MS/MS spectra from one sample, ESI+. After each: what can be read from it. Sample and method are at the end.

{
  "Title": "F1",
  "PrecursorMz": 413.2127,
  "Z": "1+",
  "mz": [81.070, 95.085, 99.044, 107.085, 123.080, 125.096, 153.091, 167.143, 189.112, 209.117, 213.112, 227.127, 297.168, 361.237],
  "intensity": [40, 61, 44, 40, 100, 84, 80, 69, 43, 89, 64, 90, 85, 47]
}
Low-mass fragments fit 107.085 C8H11+, 95.085 C7H11+, 81.070 C6H9+. Candidate ion formulas, none certain: C19H34NaO8+ 0.10. RT = 3.7 min

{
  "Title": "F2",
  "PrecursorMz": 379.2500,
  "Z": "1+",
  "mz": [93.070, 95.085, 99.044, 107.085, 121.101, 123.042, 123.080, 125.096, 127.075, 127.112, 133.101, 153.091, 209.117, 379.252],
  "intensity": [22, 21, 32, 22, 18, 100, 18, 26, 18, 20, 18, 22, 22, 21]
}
Ion C22H35O5+, likely [M+H]+ of C22H34O5; structure open. RT = 3.7 min.
Peak assignments: 93.070 C7H9+; 95.085 C7H11+; 99.044 C5H7O2+; 107.085 C8H11+; 121.101 C9H13+; 127.075 C7H11O2+; 127.112 C8H15O+; 133.101 C10H13+; 153.091 C9H13O2+; 209.117 C12H17O3+; 379.252 C22H35O5+ (precursor)

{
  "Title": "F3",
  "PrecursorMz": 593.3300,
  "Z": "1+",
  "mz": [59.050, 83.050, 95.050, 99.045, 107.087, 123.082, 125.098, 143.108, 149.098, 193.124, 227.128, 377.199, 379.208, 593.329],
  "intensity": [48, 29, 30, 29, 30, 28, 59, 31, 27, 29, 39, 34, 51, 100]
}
Ion C33H45N4O6+, likely [M+H]+ of C33H44N4O6; structure open. This scan alone may not settle the call. RT = 4.0 min.
Possible structures for C33H44N4O6 [M+H]+ (probability): Urobilinogen, CCC1=C(C)C(Cc2[nH]c(Cc3[nH]c(CC4NC(=O)C(C)=C4CC)c(C)c3CCC(=O)O)c(CCC(=O)O)c2C)NC1=O: 34%; not listed: 66%
Peak assignments: 59.050 C3H7O+; 83.050 C5H7O+; 95.050 C6H7O+; 99.045 C5H7O2+; 107.087 C8H11+; 377.199 C22H25N4O2+; 379.208 C21H31O6+; 593.329 C33H45N4O6+ (precursor)

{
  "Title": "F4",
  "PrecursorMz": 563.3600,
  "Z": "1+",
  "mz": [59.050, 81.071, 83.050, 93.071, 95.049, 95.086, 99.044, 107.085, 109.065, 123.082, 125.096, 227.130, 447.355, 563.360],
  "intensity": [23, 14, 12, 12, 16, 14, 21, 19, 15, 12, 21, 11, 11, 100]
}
Low-mass fragments fit 107.085 C8H11+, 95.086 C7H11+, 93.071 C7H9+, 83.050 C5H7O+, 81.071 C6H9+, 59.050 C3H7O+. RT = 3.9 min

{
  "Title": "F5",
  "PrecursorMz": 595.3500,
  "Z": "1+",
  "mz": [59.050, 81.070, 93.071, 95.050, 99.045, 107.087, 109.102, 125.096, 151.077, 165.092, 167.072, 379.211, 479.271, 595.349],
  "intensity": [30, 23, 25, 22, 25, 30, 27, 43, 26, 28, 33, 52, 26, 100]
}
Low-mass fragments fit 109.102 C8H13+, 107.087 C8H11+, 99.045 C5H7O2+, 95.050 C6H7O+, 93.071 C7H9+, 81.070 C6H9+, 59.050 C3H7O+. RT = 3.8 min

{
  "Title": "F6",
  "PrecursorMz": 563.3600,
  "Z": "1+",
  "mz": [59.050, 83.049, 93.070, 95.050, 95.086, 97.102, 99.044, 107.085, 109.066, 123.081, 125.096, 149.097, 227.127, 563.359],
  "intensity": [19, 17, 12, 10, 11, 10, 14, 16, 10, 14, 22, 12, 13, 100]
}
Low-mass fragments fit 149.097 C10H13O+, 109.066 C7H9O+, 107.085 C8H11+, 97.102 C7H13+, 95.086 C7H11+, 93.070 C7H9+, 59.050 C3H7O+. Candidate ion formulas, none certain: C32H51O8+ 0.28. RT = 4.1 min

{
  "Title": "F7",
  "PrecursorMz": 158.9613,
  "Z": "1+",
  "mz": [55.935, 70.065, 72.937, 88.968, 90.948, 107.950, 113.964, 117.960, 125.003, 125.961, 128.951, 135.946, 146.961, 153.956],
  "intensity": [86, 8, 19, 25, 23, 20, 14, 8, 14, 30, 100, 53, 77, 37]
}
Likely inorganic or metal-containing ion. RT = 4.2 min

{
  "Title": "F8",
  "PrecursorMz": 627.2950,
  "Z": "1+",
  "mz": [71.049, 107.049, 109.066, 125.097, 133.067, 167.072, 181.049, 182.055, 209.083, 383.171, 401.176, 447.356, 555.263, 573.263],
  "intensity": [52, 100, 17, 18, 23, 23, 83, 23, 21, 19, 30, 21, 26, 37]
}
Neutral losses: 3 H2O to 573.263. Low-mass fragments fit 109.066 C7H9O+. RT = 3.7 min

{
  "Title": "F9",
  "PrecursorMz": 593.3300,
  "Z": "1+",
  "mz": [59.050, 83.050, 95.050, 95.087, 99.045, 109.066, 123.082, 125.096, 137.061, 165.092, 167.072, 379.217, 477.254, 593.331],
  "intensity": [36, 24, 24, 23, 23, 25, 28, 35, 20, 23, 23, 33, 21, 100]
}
Tentatively Urobilinogen, CCC1=C(C)C(Cc2[nH]c(Cc3[nH]c(CC4NC(=O)C(C)=C4CC)c(C)c3CCC(=O)O)c(CCC(=O)O)c2C)NC1=O or a related isomer (C33H44N4O6, [M+H]+). This scan alone may not settle the call. RT = 3.8 min.
Possible structures for C33H44N4O6 [M+H]+ (probability): Urobilinogen, CCC1=C(C)C(Cc2[nH]c(Cc3[nH]c(CC4NC(=O)C(C)=C4CC)c(C)c3CCC(=O)O)c(CCC(=O)O)c2C)NC1=O: 34%; C=CC1=C(C)C(Cc2[nH]c(Cc3[nH]c(CC4NC(=O)C(C)C4CC)c(C)c3CCC(=O)O)c(CCC(=O)O)c2C)NC1=O: 4%; CCC=C(C)C(Cc1[nH]c(C=C2N=C(CC3NC(=O)C(C)=C3CC)C(C)=C2CCC(=O)O)c(CCC(=O)O)c1C)NC=O: 3%; not listed: 59%
Peak assignments: 59.050 C3H7O+; 83.050 C5H7O+; 95.050 C6H7O+; 95.087 C7H11+; 99.045 C5H7O2+; 109.066 C7H9O+; 165.092 C10H13O2+; 477.254 C32H33N2O2+; 593.331 C33H45N4O6+ (precursor)

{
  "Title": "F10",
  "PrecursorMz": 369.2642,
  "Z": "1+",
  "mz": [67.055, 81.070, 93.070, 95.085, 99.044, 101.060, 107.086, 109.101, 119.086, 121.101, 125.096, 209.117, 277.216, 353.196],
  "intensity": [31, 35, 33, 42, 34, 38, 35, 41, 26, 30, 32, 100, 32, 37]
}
Ion formula probably C21H37O5+. This scan alone may not settle the call. RT = 3.8 min.
Peak assignments: 67.055 C5H7+; 81.070 C6H9+; 93.070 C7H9+; 95.085 C7H11+; 99.044 C5H7O2+; 101.060 C5H9O2+; 107.086 C8H11+; 109.101 C8H13+; 119.086 C9H11+; 121.101 C9H13+; 209.117 C12H17O3+; 277.216 C18H29O2+

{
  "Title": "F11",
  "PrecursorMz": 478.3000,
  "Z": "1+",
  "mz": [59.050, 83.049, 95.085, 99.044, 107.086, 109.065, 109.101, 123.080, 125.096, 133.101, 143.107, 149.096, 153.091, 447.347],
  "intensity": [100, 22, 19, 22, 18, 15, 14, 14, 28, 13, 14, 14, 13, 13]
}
Ion C23H44NO9+, likely [M+NH4]+ of C23H40O9; structure open. RT = 4.0 min.
Peak assignments: 59.050 C3H7O+; 83.049 C5H7O+; 95.085 C7H11+; 99.044 C5H7O2+; 107.086 C8H11+; 109.065 C7H9O+; 109.101 C8H13+; 133.101 C10H13+; 143.107 C8H15O2+; 149.096 C10H13O+; 153.091 C9H13O2+

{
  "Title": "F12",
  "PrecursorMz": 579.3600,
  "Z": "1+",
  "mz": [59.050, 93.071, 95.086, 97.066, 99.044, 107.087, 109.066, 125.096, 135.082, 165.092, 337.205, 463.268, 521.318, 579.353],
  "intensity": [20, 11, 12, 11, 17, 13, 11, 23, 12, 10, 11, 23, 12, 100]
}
Low-mass fragments fit 135.082 C9H11O+, 109.066 C7H9O+, 107.087 C8H11+, 97.066 C6H9O+, 95.086 C7H11+, 93.071 C7H9+, 59.050 C3H7O+. RT = 3.9 min

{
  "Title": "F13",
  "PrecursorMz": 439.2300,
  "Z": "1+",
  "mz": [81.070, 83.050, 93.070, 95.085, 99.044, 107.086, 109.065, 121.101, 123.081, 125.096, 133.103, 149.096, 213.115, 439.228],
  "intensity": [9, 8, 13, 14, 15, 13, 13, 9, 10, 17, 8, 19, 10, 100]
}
Low-mass fragments fit 121.101 C9H13+, 107.086 C8H11+, 95.085 C7H11+, 93.070 C7H9+, 83.050 C5H7O+, 81.070 C6H9+. RT = 4.1 min

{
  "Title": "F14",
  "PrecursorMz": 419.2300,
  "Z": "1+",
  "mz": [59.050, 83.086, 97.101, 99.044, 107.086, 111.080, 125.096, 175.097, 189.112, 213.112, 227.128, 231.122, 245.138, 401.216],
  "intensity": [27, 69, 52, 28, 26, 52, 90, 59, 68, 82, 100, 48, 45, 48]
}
Ion formula probably C20H35O9+. RT = 3.7 min.
Peak assignments: 59.050 C3H7O+; 83.086 C6H11+; 97.101 C7H13+; 99.044 C5H7O2+; 107.086 C8H11+; 111.080 C7H11O+; 175.097 C8H15O4+; 189.112 C9H17O4+; 213.112 C11H17O4+; 227.128 C12H19O4+; 231.122 C11H19O5+; 245.138 C12H21O5+; 401.216 C20H33O8+

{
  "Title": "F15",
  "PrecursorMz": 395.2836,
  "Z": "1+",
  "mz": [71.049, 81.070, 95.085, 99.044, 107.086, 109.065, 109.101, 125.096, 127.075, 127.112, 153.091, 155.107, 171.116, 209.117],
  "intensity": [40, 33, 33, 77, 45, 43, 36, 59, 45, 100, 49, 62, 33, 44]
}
Low-mass fragments fit 109.101 C8H13+, 107.086 C8H11+, 95.085 C7H11+, 81.070 C6H9+. RT = 3.8 min

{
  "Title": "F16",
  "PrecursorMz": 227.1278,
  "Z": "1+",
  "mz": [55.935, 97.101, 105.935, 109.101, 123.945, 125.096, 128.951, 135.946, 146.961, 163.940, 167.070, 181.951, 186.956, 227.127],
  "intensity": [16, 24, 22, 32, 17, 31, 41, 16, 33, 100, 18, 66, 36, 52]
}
The ion is C12H19O4+. This scan alone may not settle the call. Much of the strong signal is not assigned to this ion. RT = 3.7 min

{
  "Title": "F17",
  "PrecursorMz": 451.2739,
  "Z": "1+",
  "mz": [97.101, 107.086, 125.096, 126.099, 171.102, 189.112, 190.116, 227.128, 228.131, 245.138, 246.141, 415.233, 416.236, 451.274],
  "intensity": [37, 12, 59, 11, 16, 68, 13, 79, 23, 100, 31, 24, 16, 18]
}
Ion formula probably C21H40NO9+. RT = 3.8 min

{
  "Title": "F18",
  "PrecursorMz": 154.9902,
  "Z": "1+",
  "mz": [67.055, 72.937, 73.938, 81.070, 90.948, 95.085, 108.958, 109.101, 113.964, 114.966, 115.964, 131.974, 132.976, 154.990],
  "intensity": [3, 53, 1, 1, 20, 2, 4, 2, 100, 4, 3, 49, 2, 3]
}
Likely inorganic or metal-containing ion. RT = 3.6 min

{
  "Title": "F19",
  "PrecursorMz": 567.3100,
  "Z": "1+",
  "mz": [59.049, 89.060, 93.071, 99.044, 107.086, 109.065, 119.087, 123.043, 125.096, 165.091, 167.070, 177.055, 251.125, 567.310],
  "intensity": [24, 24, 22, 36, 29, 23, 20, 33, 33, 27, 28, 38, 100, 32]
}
Low-mass fragments fit 107.086 C8H11+, 93.071 C7H9+, 89.060 C4H9O2+, 59.049 C3H7O+. RT = 4.1 min

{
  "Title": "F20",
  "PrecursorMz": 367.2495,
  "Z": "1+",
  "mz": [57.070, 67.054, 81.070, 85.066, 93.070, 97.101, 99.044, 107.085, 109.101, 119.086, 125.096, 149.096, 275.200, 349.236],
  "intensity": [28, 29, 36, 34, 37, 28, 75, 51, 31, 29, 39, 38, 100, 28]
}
The ion is C21H35O5+. This scan alone may not settle the call. RT = 4.1 min.
Peak assignments: 57.070 C4H9+; 67.054 C5H7+; 81.070 C6H9+; 85.066 C5H9O+; 93.070 C7H9+; 97.101 C7H13+; 99.044 C5H7O2+; 107.085 C8H11+; 109.101 C8H13+; 119.086 C9H11+; 149.096 C10H13O+; 275.200 C18H27O2+; 349.236 C21H33O4+

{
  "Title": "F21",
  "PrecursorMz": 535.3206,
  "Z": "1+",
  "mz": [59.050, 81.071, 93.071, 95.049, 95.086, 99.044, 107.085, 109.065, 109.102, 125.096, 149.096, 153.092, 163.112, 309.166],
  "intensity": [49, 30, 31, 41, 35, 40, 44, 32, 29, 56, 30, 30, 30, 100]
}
Low-mass fragments fit 109.102 C8H13+, 107.085 C8H11+, 95.086 C7H11+, 93.071 C7H9+, 81.071 C6H9+, 59.050 C3H7O+. RT = 3.9 min

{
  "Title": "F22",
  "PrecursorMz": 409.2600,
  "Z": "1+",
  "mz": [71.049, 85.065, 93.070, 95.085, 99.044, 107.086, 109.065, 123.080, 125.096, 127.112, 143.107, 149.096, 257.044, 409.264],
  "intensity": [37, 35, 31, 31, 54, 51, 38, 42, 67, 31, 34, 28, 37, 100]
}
Low-mass fragments fit 107.086 C8H11+, 95.085 C7H11+, 93.070 C7H9+. Candidate ion formulas, none certain: C23H37O6+ 0.24. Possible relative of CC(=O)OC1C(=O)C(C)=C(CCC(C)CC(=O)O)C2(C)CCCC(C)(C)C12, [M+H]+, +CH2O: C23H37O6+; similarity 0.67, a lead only. RT = 3.9 min

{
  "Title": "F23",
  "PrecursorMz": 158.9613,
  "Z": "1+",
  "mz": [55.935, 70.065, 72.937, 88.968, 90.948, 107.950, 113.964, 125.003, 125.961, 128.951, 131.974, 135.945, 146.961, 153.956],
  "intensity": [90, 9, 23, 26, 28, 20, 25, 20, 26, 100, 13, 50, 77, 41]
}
Likely inorganic or metal-containing ion. RT = 3.7 min

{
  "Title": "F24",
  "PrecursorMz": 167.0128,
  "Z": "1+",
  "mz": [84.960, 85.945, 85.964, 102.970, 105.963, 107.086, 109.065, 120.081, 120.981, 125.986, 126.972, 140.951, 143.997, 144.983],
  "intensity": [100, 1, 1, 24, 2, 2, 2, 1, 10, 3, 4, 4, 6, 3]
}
Likely inorganic or metal-containing ion. RT = 4.1 min

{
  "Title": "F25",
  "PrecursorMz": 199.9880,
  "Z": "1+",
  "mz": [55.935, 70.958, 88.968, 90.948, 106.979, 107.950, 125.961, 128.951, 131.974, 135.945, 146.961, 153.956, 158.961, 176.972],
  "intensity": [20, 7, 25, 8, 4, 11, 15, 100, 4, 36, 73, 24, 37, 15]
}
Likely inorganic or metal-containing ion. RT = 4.1 min

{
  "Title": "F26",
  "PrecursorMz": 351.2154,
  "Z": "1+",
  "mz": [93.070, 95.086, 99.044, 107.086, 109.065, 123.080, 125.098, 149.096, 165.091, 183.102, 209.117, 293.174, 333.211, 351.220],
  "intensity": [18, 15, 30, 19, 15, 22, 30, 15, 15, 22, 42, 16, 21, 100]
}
Low-mass fragments fit 107.086 C8H11+, 95.086 C7H11+, 93.070 C7H9+. RT = 3.7 min

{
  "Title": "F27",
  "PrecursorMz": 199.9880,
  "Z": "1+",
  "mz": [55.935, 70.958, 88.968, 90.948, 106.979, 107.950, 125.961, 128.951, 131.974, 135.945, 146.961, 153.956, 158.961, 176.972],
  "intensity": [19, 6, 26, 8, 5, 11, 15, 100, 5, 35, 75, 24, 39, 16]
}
Likely inorganic or metal-containing ion. RT = 3.9 min

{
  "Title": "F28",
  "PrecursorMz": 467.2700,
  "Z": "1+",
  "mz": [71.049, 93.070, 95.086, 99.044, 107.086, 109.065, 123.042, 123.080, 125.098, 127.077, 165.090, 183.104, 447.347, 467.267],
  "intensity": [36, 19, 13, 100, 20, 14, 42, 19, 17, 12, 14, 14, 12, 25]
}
Low-mass fragments fit 107.086 C8H11+, 95.086 C7H11+, 93.070 C7H9+. RT = 4.0 min

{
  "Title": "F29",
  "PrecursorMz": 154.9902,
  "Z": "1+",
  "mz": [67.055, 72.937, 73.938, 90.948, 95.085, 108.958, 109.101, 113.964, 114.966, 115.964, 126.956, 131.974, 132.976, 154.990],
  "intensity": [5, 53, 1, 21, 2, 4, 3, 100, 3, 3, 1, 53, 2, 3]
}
Likely inorganic or metal-containing ion. RT = 3.8 min

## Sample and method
Species: Homo sapiens
Instrument: Q Exactive
Preparation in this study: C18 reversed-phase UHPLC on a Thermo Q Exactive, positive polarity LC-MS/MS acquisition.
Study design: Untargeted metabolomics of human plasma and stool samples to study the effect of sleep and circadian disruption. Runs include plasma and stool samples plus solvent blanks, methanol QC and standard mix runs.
Method: C18 RP-UHPLC, positive mode, Q Exactive
Material: feces
Dataset: ONR HumanStudy
